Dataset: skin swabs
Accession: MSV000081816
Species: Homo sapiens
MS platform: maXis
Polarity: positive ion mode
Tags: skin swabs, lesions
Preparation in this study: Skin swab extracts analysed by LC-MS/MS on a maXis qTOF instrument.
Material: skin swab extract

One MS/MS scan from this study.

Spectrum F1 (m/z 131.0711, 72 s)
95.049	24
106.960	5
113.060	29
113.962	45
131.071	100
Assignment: C6H11O3+; most likely C6H10O3 as [M+H]+. No structure assigned.
Fragment ions: 95.049 C6H7O+ (loss of 2 H2O); 113.060 C6H9O2+ (loss of H2O); 131.071 C6H11O3+ precursor
Ranked candidates for C6H10O3 [M+H]+: Mevalolactone, CC1(O)CCOC(=O)C1 12%; 2-hydroxy-2,4-dimethyloxolan-3-one, CC1COC(C)(O)C1=O 5%; 5-hydroxy-5-methyloxan-2-one, CC1(O)CCC(=O)OC1 4%; 4-hydroxy-3,4-dimethyloxolan-2-one, CC1C(=O)OCC1(C)O 4%; none of these 75%
